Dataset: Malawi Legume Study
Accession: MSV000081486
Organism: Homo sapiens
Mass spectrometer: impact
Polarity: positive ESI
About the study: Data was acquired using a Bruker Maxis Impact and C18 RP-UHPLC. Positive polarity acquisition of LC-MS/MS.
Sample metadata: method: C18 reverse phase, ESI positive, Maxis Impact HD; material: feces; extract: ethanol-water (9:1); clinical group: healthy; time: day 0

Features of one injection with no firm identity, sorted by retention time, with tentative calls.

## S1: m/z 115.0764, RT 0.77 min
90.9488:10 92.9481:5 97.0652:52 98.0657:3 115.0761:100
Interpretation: Ion C6H11O2+, likely [M+H]+ of C6H10O2; structure open. Confidence 0.90.
Structure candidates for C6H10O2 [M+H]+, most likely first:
  Cyclopentanecarboxylic acid, O=C(O)C1CCCC1: 0.14
  5-Hexanolide, CC1CCCC(=O)O1: 0.04
  Hexane-2,5-dione, CC(=O)CCC(C)=O: 0.04
  Gamma-Caprolactone, CCC1CCC(=O)O1: 0.03
  none of these: 0.75
Fragment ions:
  97.0652 C6H9O+ (H2O lost)
  115.0761 precursor

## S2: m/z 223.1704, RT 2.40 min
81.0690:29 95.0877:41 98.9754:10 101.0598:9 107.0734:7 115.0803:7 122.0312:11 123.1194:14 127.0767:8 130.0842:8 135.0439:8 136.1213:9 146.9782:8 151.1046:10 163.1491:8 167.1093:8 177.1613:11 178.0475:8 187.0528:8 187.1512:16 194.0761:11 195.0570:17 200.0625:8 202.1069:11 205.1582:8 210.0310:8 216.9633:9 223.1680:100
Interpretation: Precursor loses C2H4O2 to 163.1491. Low-mass fragments fit 163.1491 C12H19+, 127.0767 C7H11O2+.

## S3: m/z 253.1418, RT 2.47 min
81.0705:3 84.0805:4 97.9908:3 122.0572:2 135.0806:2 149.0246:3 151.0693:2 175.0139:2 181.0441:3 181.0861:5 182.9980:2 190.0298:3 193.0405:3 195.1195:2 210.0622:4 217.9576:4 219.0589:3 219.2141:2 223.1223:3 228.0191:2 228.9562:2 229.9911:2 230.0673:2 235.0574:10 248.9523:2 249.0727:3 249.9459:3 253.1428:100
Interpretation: Low-mass fragments fit 84.0805 C5H10N+, 81.0705 C6H9+. Commonly read as 84.0805 (lysine or pipecolate immonium), though other structures fit.

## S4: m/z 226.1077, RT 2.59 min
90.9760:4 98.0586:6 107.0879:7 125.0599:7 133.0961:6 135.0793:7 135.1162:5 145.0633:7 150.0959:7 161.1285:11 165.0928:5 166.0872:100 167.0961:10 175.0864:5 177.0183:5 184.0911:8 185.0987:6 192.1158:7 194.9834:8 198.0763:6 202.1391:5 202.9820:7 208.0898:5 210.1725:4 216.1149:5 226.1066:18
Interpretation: Ion C11H16NO4+, likely [M+H]+ of C11H15NO4; structure open. Confidence 0.80.
Fragment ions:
  125.0599 C7H9O2+ (C4H7NO2 lost)
  135.0793 C9H11O+ (C2H5NO3 lost)
  135.1162 C10H15+ (CHNO4 lost)
  166.0872 C9H12NO2+ (C2H4O2 lost)
  198.0763 C9H12NO4+ (C2H4 lost)
  226.1066 precursor

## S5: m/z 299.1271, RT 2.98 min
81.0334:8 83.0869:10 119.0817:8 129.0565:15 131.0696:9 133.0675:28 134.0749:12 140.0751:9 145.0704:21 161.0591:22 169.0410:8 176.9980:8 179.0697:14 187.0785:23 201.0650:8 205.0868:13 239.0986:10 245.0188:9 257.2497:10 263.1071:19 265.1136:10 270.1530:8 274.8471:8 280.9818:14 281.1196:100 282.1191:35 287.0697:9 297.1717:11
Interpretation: The ion is C18H19O4+. Some main peaks are unassigned, so the spectrum may be mixed.

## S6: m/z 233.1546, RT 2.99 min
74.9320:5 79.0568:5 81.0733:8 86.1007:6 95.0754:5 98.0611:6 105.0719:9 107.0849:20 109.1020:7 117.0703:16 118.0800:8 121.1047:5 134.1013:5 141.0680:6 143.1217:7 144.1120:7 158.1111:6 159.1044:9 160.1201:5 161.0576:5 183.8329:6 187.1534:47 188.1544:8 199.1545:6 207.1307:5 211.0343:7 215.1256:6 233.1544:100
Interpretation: Best ion formula, uncertain: C15H21O2+.

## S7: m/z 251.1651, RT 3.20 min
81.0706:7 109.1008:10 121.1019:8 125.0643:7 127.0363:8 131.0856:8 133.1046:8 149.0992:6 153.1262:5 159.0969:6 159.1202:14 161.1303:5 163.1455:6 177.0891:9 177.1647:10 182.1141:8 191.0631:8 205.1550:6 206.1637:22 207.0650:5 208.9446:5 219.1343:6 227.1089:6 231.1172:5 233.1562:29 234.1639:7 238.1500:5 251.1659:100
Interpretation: The ion is C15H23O3+.

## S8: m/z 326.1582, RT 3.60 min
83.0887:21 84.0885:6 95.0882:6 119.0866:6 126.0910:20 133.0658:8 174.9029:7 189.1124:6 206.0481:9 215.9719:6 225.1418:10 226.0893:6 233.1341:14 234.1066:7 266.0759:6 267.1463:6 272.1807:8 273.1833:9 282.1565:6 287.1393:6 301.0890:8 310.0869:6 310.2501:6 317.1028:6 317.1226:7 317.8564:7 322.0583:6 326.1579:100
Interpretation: Best ion formula, uncertain: C16H24NO6+. This spectrum alone may not be enough to confirm it.

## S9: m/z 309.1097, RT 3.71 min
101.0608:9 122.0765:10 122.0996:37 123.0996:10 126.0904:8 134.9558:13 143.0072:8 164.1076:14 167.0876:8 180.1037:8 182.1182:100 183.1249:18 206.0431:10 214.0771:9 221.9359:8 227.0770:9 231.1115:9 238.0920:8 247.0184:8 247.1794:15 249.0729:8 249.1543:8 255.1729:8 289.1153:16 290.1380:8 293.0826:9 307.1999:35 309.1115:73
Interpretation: Low-mass fragments fit 101.0608 C5H9O2+.

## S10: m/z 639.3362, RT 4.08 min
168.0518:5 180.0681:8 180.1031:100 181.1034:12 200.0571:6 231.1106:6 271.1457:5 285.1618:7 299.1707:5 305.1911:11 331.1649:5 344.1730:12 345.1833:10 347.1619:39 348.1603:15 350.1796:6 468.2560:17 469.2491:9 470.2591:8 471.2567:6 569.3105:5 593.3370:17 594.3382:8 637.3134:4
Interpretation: Ion C34H47N4O8+, likely [M+H]+ of C34H46N4O8; structure open. A better scan would help confirm this. Confidence 0.71.
Fragment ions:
  180.1031 C10H14NO2+
  200.0571 C8H10NO5+
  271.1457 C16H19N2O2+
  305.1911 C22H25O+
  331.1649 C18H23N2O4+
  348.1603 C22H22NO3+
  350.1796 C15H28NO8+
  593.3370 C33H45N4O6+ (CH2O2 lost)

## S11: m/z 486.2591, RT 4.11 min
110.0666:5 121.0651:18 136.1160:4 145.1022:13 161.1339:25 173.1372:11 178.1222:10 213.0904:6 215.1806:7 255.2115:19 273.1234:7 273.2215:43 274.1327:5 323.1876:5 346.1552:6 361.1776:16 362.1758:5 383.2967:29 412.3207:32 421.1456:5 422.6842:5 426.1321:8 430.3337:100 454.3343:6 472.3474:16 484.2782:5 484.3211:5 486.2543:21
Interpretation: Low-mass fragments fit 161.1339 C12H17+, 145.1022 C11H13+.

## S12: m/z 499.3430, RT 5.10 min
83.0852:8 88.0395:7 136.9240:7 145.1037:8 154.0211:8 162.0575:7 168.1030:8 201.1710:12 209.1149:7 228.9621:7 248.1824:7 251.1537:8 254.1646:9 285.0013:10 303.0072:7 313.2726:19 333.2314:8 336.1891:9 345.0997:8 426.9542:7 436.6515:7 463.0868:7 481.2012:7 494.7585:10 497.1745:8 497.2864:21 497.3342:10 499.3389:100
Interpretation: Low-mass fragments fit 88.0395 C3H6NO2+, 83.0852 C6H11+.

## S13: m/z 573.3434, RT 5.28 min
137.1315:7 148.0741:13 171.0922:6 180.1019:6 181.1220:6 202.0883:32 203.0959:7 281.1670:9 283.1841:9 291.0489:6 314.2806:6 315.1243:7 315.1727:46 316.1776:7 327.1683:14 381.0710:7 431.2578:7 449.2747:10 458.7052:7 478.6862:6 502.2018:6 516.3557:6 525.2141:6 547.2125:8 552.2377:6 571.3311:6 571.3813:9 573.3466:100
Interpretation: Not annotated.

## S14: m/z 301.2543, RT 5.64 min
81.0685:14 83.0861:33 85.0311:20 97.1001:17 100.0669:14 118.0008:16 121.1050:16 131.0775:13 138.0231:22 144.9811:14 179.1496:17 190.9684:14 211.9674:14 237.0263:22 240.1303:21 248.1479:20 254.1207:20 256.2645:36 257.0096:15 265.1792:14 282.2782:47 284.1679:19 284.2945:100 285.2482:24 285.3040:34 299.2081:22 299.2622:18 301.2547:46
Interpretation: Low-mass fragments fit 97.1001 C7H13+, 83.0861 C6H11+.

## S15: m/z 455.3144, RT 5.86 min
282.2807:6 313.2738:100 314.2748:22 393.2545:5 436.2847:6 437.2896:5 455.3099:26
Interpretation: Best ion formula, uncertain: C27H44NaO4+. Another ion of the same compound would help confirm this. Confidence 0.90.
Fragment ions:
  313.2738 C19H37O3+ (C8H7NaO lost)
  455.3099 precursor

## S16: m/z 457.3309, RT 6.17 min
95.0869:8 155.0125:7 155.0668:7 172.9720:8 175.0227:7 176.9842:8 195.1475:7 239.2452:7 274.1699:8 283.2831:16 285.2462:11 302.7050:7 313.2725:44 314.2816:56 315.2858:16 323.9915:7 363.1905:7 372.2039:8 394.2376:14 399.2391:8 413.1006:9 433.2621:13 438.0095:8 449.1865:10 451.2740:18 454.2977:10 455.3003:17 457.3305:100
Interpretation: Best ion formula, uncertain: C29H45O4+.

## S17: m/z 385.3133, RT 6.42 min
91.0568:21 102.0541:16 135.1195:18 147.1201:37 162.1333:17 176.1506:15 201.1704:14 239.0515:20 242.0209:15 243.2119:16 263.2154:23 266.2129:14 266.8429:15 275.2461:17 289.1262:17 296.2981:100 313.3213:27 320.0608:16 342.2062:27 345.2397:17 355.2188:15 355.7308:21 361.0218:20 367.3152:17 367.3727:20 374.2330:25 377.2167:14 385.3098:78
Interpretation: Best ion formula, uncertain: C26H41O2+. A better scan would help confirm this.

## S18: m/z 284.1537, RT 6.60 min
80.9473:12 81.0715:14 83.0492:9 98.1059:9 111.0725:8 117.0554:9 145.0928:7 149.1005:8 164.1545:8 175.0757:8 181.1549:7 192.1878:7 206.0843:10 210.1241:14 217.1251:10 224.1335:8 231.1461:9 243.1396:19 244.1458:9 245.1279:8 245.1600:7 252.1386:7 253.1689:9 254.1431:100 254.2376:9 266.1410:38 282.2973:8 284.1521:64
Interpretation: Precursor loses CH2O to 254.1431.

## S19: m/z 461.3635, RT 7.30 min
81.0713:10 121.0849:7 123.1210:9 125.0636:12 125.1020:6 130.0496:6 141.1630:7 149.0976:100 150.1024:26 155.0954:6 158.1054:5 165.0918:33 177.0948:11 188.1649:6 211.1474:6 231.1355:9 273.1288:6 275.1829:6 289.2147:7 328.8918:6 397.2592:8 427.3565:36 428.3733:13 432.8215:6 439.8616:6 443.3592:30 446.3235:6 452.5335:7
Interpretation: Best ion formula, uncertain: C29H49O4+. Another ion of the same compound would help confirm this.
